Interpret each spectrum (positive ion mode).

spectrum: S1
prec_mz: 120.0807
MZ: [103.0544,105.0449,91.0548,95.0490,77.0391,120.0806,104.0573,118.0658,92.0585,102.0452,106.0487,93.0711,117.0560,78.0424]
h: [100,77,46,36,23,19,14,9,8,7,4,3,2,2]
Ion formula C8H10N+; adduct and structure open. A better scan would help confirm this. Elutes at 31 s.
Fragment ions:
m/z 77.0391 C6H5+ (C2H5N lost)
m/z 91.0548 C7H7+ (CH3N lost)
m/z 103.0544 C8H7+ (NH3 lost)
m/z 120.0806 C8H10N+ (precursor)

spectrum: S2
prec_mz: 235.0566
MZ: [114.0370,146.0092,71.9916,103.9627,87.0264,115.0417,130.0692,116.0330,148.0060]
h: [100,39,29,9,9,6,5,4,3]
C8H15N2O2S2+; most likely C8H14N2O2S2 as [M+H]+. No structure assigned. Elutes at 172 s.
Ranked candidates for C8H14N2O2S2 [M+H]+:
0.13 NC(CSC(=S)N1CCCC1)C(=O)O (in silico)
0.07 NC(CSCCCCN=C=S)C(=O)O (in silico)
0.80 not listed
Fragment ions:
m/z 87.0264 C4H7S+
m/z 103.9627 C2H2NS2+
m/z 114.0370 C5H8NS+
m/z 130.0692 C6H12NS+
m/z 146.0092 C5H8NS2+ (C3H7NO2 lost)

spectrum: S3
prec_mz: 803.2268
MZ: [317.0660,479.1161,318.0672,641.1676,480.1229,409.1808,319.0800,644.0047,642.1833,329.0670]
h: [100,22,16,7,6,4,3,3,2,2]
Tentatively Isorhamnetin 3-gentiobioside-7-glucoside, COc1cc(-c2oc3cc(OC4OC(CO)C(O)C(O)C4O)cc(O)c3c(=O)c2OC2OC(COC3OC(CO)C(O)C(O)C3O)C(O)C(O)C2O)ccc1O or a related isomer (C34H42O22, [M+H]+). Likely class: Flavonoids. Elutes at 184 s.
Ranked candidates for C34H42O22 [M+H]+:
0.21 COc1cc(-c2oc3cc(OC4OC(COC5OC(CO)C(O)C(O)C5O)C(O)C(O)C4O)cc(O)c3c(=O)c2OC2OC(CO)C(O)C(O)C2O)ccc1O
0.05 Brassicoside, COc1cc(-c2oc3cc(OC4OC(CO)C(O)C(O)C4O)cc(O)c3c(=O)c2OC2OC(CO)C(O)C(O)C2OC2OC(CO)C(O)C(O)C2O)ccc1O
0.05 COc1cc(-c2oc3cc(OC4OC(CO)C(O)C(O)C4OC4OC(CO)C(O)C(O)C4O)cc(O)c3c(=O)c2OC2OC(CO)C(O)C(O)C2O)ccc1O (in silico)
0.04 Isorhamnetin 3-gentiobioside-7-glucoside, COc1cc(-c2oc3cc(OC4OC(CO)C(O)C(O)C4O)cc(O)c3c(=O)c2OC2OC(COC3OC(CO)C(O)C(O)C3O)C(O)C(O)C2O)ccc1O
0.65 not listed
Fragment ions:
m/z 317.0660 C16H13O7+
m/z 409.1808 C28H25O3+
m/z 479.1161 C22H23O12+

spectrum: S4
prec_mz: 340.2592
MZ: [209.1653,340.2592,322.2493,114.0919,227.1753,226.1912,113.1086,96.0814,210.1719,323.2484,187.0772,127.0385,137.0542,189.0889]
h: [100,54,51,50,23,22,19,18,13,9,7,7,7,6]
[M+H]+ of C18H33N3O3, probably O=C1CCCCCNC(=O)CCCCCNC(=O)CCCCCN1. Likely class: Lactams. Elutes at 195 s.
Ranked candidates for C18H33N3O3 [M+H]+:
0.73 O=C1CCCCCNC(=O)CCCCCNC(=O)CCCCCN1
0.27 not listed
Fragment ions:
m/z 96.0814 C6H10N+
m/z 114.0919 C6H12NO+
m/z 127.0385 C6H7O3+
m/z 209.1653 C12H21N2O+
m/z 226.1912 C12H24N3O+
m/z 227.1753 C12H23N2O2+
m/z 322.2493 C18H32N3O2+ (H2O lost)
m/z 340.2592 C18H34N3O3+ (precursor)

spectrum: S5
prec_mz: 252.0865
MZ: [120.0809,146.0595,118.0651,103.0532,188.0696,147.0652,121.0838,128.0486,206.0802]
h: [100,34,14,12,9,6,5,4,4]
[M+H]+ of C12H13NO5; best candidate, uncertain: n-carboxyacetyl-d-phenylalanine, O=C(O)CC(=O)NC(Cc1ccccc1)C(=O)O. Elutes at 196 s.
Ranked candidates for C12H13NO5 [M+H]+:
0.52 n-carboxyacetyl-d-phenylalanine, O=C(O)CC(=O)NC(Cc1ccccc1)C(=O)O
0.48 not listed
Fragment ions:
m/z 118.0651 C8H8N+
m/z 120.0809 C8H10N+
m/z 128.0486 C9H6N+
m/z 146.0595 C9H8NO+
m/z 188.0696 C11H10NO2+ (CH2O2 + H2O lost)

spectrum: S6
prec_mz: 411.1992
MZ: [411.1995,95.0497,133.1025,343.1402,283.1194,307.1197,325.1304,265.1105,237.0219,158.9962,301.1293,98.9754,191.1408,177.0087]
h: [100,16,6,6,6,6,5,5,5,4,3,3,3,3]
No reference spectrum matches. No confident formula. By mass alone: 95.0497 C6H7O+. Elutes at 198 s.

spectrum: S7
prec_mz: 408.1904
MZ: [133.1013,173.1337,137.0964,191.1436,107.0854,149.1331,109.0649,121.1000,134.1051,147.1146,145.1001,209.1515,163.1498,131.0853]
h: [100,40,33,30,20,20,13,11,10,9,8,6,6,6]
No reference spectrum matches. No confident formula. By mass alone: 149.1331 C11H17+, 137.0964 C9H13O+, 133.1013 C10H13+, 131.0853 C10H11+, 109.0649 C7H9O+, 107.0854 C8H11+. Elutes at 205 s.

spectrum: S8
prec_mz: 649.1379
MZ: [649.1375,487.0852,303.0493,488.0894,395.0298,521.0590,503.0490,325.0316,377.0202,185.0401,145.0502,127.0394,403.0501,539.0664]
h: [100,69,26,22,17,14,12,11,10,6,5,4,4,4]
Tentatively q-Gal-glu, O=c1c(OC2OC(CO)C(O)C(O)C2O)c(-c2ccc(O)c(O)c2)oc2cc(OC3OC(CO)C(O)C(O)C3O)cc(O)c12 or a related isomer (C27H30O17, [M+Na]+). Likely class: Flavonoids. Elutes at 212 s.
Ranked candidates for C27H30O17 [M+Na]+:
0.10 q-Gal-glu, O=c1c(OC2OC(CO)C(O)C(O)C2O)c(-c2ccc(O)c(O)c2)oc2cc(OC3OC(CO)C(O)C(O)C3O)cc(O)c12
0.90 not listed
Fragment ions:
m/z 127.0394 C6H7O3+
m/z 145.0502 C6H9O4+
m/z 303.0493 C15H11O7+
m/z 325.0316 C15H10NaO7+
m/z 377.0202 C9H13O16+
m/z 487.0852 C21H20NaO12+
m/z 649.1375 C27H30NaO17+ (precursor)

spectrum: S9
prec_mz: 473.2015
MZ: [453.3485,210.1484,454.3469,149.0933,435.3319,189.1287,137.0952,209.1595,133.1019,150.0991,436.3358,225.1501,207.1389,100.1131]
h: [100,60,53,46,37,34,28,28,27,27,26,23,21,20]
Ion formula C22H33O11+; adduct and structure open. A better scan would help confirm this. Much of the strong signal is not assigned to this ion. Elutes at 231 s.

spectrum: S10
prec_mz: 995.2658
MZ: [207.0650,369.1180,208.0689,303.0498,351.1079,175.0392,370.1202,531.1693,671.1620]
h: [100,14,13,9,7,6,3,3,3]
Tentatively COc1cc(C=CC(=O)OCC2OC(OC3C(Oc4c(-c5ccc(O)c(O)c5)oc5cc(OC6OC(CO)C(O)C(O)C6O)cc(O)c5c4=O)OC(CO)C(O)C3O)C(O)C(O)C2O)cc(OC)c1O or a related isomer (C44H50O26, [M+H]+). Likely class: Flavonoids. Elutes at 241 s.
Ranked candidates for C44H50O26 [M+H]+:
0.13 COc1cc(C=CC(=O)OC2C(OC3C(Oc4c(-c5ccc(O)c(O)c5)oc5cc(OC6OC(CO)C(O)C(O)C6O)cc(O)c5c4=O)OC(CO)C(O)C3O)OC(CO)C(O)C2O)cc(OC)c1O
0.07 COc1cc(C=CC(=O)OCC2OC(OC3C(Oc4c(-c5ccc(O)c(O)c5)oc5cc(OC6OC(CO)C(O)C(O)C6O)cc(O)c5c4=O)OC(CO)C(O)C3O)C(O)C(O)C2O)cc(OC)c1O
0.06 COc1cc(C=CC(=O)OC2C(OCC3OC(Oc4cc(O)c5c(=O)c(OC6OC(CO)C(O)C(O)C6O)c(-c6ccc(O)c(O)c6)oc5c4)C(O)C(O)C3O)OC(CO)C(O)C2O)cc(OC)c1O
0.03 COc1cc(C=CC(=O)OCC2OC(OC3C(Oc4c(-c5ccc(O)c(O)c5)oc5cc(O)cc(O)c5c4=O)OC(CO)C(O)C3O)C(OC3OC(CO)C(O)C(O)C3O)C(O)C2O)cc(OC)c1O (in silico)
0.71 not listed
Fragment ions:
m/z 175.0392 C10H7O3+
m/z 207.0650 C11H11O4+
m/z 303.0498 C15H11O7+
m/z 351.1079 C17H19O8+
m/z 369.1180 C17H21O9+

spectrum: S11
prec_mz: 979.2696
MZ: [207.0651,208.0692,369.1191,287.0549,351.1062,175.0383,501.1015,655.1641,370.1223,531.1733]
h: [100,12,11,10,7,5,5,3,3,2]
Tentatively COc1cc(C=CC(=O)OC2C(OC3C(Oc4c(-c5ccc(O)cc5)oc5cc(OC6OC(CO)C(O)C(O)C6O)cc(O)c5c4=O)OC(CO)C(O)C3O)OC(CO)C(O)C2O)cc(OC)c1O or a related isomer (C44H50O25, [M+H]+). Likely class: Flavonoids. Elutes at 244 s.
Ranked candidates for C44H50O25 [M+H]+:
0.10 COc1cc(C=CC(=O)OC2C(OC3C(Oc4c(-c5ccc(O)cc5)oc5cc(OC6OC(CO)C(O)C(O)C6O)cc(O)c5c4=O)OC(CO)C(O)C3O)OC(CO)C(O)C2O)cc(OC)c1O
0.10 COc1cc(C=CC(=O)OC2C(Oc3c(-c4ccc(O)cc4)oc4cc(OC5OC(CO)C(O)C(O)C5OC5OC(CO)C(O)C(O)C5O)cc(O)c4c3=O)OC(CO)C(O)C2O)cc(OC)c1O
0.04 COc1cc(C=CC(=O)OCC2OC(OC3C(Oc4c(-c5ccc(O)cc5)oc5cc(OC6OC(CO)C(O)C(O)C6O)cc(O)c5c4=O)OC(CO)C(O)C3O)C(O)C(O)C2O)cc(OC)c1O
0.76 not listed
Fragment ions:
m/z 175.0383 C10H7O3+
m/z 207.0651 C11H11O4+
m/z 287.0549 C15H11O6+
m/z 351.1062 C17H19O8+
m/z 369.1191 C17H21O9+
m/z 501.1015 C24H21O12+

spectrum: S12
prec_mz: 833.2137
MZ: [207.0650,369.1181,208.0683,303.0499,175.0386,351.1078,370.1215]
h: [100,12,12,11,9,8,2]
Tentatively Quercetin 3-(6'''-sinapylglucosyl)(1->2)-galactoside, COc1cc(C=CC(=O)OCC2OC(OC3C(Oc4c(-c5ccc(O)c(O)c5)oc5cc(O)cc(O)c5c4=O)OC(CO)C(O)C3O)C(O)C(O)C2O)cc(OC)c1O or a related isomer (C38H40O21, [M+H]+). Likely class: Flavonoids. Elutes at 252 s.
Ranked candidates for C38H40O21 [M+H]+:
0.22 Quercetin 3-(6'''-sinapylglucosyl)(1->2)-galactoside, COc1cc(C=CC(=O)OCC2OC(OC3C(Oc4c(-c5ccc(O)c(O)c5)oc5cc(O)cc(O)c5c4=O)OC(CO)C(O)C3O)C(O)C(O)C2O)cc(OC)c1O
0.04 COc1cc(C=CC(=O)OC2C(OC3C(Oc4c(-c5ccc(O)c(O)c5)oc5cc(O)cc(O)c5c4=O)OC(CO)C(O)C3O)OC(CO)C(O)C2O)cc(OC)c1O (in silico)
0.04 COc1cc(C=CC(=O)OCC2OC(Oc3c(-c4ccc(O)c(O)c4)oc4cc(O)cc(O)c4c3=O)C(OC3OC(CO)C(O)C(O)C3O)C(O)C2O)cc(OC)c1O (in silico)
0.70 not listed
Fragment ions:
m/z 175.0386 C10H7O3+
m/z 207.0650 C11H11O4+
m/z 303.0499 C15H11O7+
m/z 351.1078 C17H19O8+
m/z 369.1181 C17H21O9+

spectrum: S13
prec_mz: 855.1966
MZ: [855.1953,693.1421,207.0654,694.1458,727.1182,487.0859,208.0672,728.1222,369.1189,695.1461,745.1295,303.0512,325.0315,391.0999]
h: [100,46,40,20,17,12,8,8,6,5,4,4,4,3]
Ion formula probably C38H40NaO21+. Elutes at 253 s.
Fragment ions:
m/z 207.0654 C11H11O4+
m/z 303.0512 C15H11O7+
m/z 325.0315 C15H10NaO7+
m/z 369.1189 C17H21O9+
m/z 391.0999 C17H20NaO9+
m/z 693.1421 C32H30NaO16+
m/z 855.1953 C38H40NaO21+ (precursor)

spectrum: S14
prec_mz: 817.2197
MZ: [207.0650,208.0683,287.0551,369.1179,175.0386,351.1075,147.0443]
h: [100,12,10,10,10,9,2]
Tentatively COc1cc(C=CC(=O)OC2C(OC3C(CO)OC(Oc4c(-c5ccc(O)cc5)oc5cc(O)cc(O)c5c4=O)C(O)C3O)OC(CO)C(O)C2O)cc(OC)c1O or a related isomer (C38H40O20, [M+H]+). Likely class: Flavonoids. Elutes at 255 s.
Ranked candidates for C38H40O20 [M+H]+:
0.24 COc1cc(C=CC(=O)OC2C(OC3C(Oc4c(-c5ccc(O)cc5)oc5cc(O)cc(O)c5c4=O)OC(CO)C(O)C3O)OC(CO)C(O)C2O)cc(OC)c1O
0.11 COc1cc(C=CC(=O)OCC2OC(Oc3c(-c4ccc(O)cc4)oc4cc(OC5OC(CO)C(O)C(O)C5O)cc(O)c4c3=O)C(O)C(O)C2O)cc(OC)c1O
0.06 COc1cc(C=CC(=O)OC2C(Oc3c(-c4ccc(OC5OC(CO)C(O)C(O)C5O)cc4)oc4cc(O)cc(O)c4c3=O)OC(CO)C(O)C2O)cc(OC)c1O
0.05 COc1cc(C=CC(=O)OC2C(OC3C(CO)OC(Oc4c(-c5ccc(O)cc5)oc5cc(O)cc(O)c5c4=O)C(O)C3O)OC(CO)C(O)C2O)cc(OC)c1O
0.54 not listed
Fragment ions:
m/z 175.0386 C10H7O3+
m/z 207.0650 C11H11O4+
m/z 287.0551 C15H11O6+
m/z 351.1075 C17H19O8+
m/z 369.1179 C17H21O9+

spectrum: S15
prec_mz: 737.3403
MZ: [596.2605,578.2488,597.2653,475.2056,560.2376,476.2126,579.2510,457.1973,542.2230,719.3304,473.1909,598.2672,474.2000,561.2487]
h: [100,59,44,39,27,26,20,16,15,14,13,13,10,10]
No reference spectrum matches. Ranked ion formulas (unconfirmed): C36H54N2O12P+ (94% of fragment height). Neutral losses: H2O to 719.3304. Elutes at 261 s.

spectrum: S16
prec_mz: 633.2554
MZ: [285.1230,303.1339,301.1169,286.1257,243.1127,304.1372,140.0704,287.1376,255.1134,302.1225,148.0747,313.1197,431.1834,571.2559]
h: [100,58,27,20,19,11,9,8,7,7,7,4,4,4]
C33H37N4O9+; most likely C33H36N4O9 as [M+H]+. No structure assigned. Likely class: Tetrapyrroles and derivatives. Elutes at 262 s.
Fragment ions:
m/z 140.0704 C7H10NO2+
m/z 243.1127 C14H15N2O2+
m/z 255.1134 C15H15N2O2+
m/z 285.1230 C16H17N2O3+
m/z 287.1376 C16H19N2O3+
m/z 301.1169 C16H17N2O4+
m/z 303.1339 C16H19N2O4+
m/z 313.1197 C17H17N2O4+

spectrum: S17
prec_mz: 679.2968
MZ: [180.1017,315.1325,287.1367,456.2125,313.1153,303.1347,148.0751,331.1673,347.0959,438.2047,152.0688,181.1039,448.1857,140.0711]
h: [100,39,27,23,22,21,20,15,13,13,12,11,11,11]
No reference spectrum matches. No confident formula. By mass alone: 140.0711 C7H10NO2+. Elutes at 262 s.

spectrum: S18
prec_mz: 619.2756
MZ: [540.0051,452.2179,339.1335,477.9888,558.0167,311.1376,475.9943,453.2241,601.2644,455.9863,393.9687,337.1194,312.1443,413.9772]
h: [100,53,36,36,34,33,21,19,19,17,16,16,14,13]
C33H39N4O8+; most likely C33H38N4O8 as [M+H]+. No structure assigned. Much of the strong signal is not assigned to this ion. Elutes at 267 s.

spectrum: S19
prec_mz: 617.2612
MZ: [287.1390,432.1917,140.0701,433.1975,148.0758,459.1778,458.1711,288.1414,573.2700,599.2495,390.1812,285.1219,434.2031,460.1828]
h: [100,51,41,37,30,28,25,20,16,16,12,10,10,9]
C33H37N4O8+; most likely C33H36N4O8 as [M+H]+. No structure assigned. Likely class: Tetrapyrroles and derivatives. Elutes at 295 s.
Fragment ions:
m/z 140.0701 C7H10NO2+
m/z 148.0758 C9H10NO+
m/z 285.1219 C16H17N2O3+
m/z 287.1390 C16H19N2O3+
m/z 390.1812 C23H24N3O3+
m/z 432.1917 C25H26N3O4+
m/z 433.1975 C22H29N2O7+
m/z 458.1711 C26H24N3O5+
m/z 573.2700 C32H37N4O6+ (CO2 lost)
m/z 599.2495 C33H35N4O7+ (H2O lost)

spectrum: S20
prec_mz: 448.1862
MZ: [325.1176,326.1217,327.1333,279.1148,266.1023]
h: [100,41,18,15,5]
Ion formula probably C25H26N3O5+. Elutes at 315 s.
Fragment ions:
m/z 266.1023 C13H16NO5+
m/z 325.1176 C18H17N2O4+
m/z 327.1333 C18H19N2O4+

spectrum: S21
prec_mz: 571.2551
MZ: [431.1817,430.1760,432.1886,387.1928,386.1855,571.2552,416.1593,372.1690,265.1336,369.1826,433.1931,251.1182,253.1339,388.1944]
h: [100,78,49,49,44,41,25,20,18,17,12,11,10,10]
Ion formula probably C32H35N4O6+. Likely class: Tetrapyrroles and derivatives. Elutes at 319 s.
Fragment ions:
m/z 251.1182 C16H15N2O+
m/z 253.1339 C16H17N2O+
m/z 265.1336 C17H17N2O+
m/z 369.1826 C21H25N2O4+
m/z 372.1690 C23H22N3O2+
m/z 386.1855 C24H24N3O2+
m/z 387.1928 C21H27N2O5+
m/z 416.1593 C24H22N3O4+
m/z 430.1760 C25H24N3O4+
m/z 431.1817 C25H25N3O4+•
m/z 571.2552 C32H35N4O6+ (precursor)

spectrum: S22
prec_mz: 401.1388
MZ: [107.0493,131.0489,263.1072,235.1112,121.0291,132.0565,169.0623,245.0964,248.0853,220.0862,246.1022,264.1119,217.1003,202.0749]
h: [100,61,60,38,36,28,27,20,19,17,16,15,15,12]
Ion formula probably C25H21O5+. Elutes at 384 s.
Fragment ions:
m/z 107.0493 C7H7O+
m/z 121.0291 C7H5O2+
m/z 131.0489 C9H7O+
m/z 132.0565 C9H8O+•
m/z 217.1003 C17H13+
m/z 235.1112 C17H15O+
m/z 245.0964 C18H13O+
m/z 263.1072 C18H15O2+

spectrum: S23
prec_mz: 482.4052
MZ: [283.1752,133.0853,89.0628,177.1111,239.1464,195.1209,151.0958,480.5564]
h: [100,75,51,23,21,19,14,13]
C25H56NO7+; most likely C25H52O7 as [M+NH4]+. No structure assigned. Likely class: Organooxygen compounds. A better scan would help confirm this. Elutes at 489 s.
Ranked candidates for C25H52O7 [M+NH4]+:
0.22 CCCCCCCCCCCCCOCCOCCOCCOCCOCCOCCO
0.06 CCCCCCCCCCCC(C)OCCOCCOCCOCCOCCOCCO (in silico)
0.72 not listed
Fragment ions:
m/z 151.0958 C6H15O4+
m/z 283.1752 C12H27O7+

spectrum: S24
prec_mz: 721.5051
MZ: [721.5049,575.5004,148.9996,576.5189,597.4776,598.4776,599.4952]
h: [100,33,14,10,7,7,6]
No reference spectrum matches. Ranked ion formulas (unconfirmed): C37H75N2O7P2+ (100% of fragment height). Elutes at 506 s.

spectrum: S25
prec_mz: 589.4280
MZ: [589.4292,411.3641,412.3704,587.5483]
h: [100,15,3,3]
Ion formula C30H62NaO9+; adduct and structure open. This ion alone may not settle the call. Elutes at 511 s.

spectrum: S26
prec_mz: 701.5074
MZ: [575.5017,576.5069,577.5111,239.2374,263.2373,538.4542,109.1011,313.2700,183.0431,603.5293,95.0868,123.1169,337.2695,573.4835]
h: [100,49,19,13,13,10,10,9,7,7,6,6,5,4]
C39H74O8P+; most likely C39H73O8P as [M+H]+. No structure assigned. Likely class: Glycerophospholipids. Elutes at 527 s.
Ranked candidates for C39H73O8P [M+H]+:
0.30 1-palmitoyl-2-linoleoyl-glycero-3-phosphoethanol, CCCCCC=CCC=CCCCCCCCC(=O)OC(COC(=O)CCCCCCCCCCCCCCC)COP(=O)(O)OCC
0.13 CCCCCC=CCC=CCCCCCCCC(=O)OCC(COP(=O)(O)OCC)OC(=O)CCCCCCCCCCCCCCC
0.03 CCCCCC=CCC=CCCCCCCCC(=O)OC(COC(=O)C(C)CCCCCCCCCCCCC)COP(=O)(O)OCC
0.54 not listed
Fragment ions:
m/z 109.1011 C8H13+
m/z 123.1169 C9H15+
m/z 183.0431 C12H7O2+
m/z 239.2374 C16H31O+
m/z 263.2373 C18H31O+
m/z 575.5017 C37H67O4+

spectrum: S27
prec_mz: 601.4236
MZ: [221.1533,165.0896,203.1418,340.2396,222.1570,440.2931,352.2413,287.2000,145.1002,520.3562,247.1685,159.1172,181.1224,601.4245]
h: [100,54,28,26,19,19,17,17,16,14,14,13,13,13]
Ion formula probably C40H57O4+. Elutes at 548 s.
Fragment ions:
m/z 145.1002 C11H13+
m/z 159.1172 C12H15+
m/z 181.1224 C11H17O2+
m/z 221.1533 C14H21O2+
m/z 247.1685 C16H23O2+
m/z 287.2000 C19H27O2+
m/z 340.2396 C23H32O2+•
m/z 352.2413 C24H32O2+•
m/z 440.2931 C28H40O4+•
m/z 520.3562 C34H48O4+•
m/z 601.4245 C40H57O4+ (precursor)

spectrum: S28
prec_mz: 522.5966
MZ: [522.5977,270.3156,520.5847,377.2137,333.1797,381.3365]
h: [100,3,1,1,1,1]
Ion formula C36H76N+; adduct and structure open. Elutes at 575 s.

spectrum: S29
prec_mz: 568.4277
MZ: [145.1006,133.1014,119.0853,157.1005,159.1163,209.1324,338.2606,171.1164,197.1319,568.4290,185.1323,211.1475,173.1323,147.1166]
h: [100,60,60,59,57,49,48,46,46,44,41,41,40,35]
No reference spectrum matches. Ranked ion formulas (unconfirmed): C36H59NO2P+ (100% of fragment height). By mass alone: 173.1323 C13H17+, 171.1164 C13H15+, 159.1163 C12H15+, 157.1005 C12H13+, 147.1166 C11H15+, 145.1006 C11H13+, 133.1014 C10H13+, 119.0853 C9H11+. Elutes at 581 s.

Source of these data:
Source given for the study: food metagenome
Instrument: maXis
Preparation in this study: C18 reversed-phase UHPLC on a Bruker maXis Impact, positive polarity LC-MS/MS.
Method: maXis Impact C18 RP-UHPLC positive mode
Setting: food
Material: baby arugula
Project: GFOP CMI workshop test data
MassIVE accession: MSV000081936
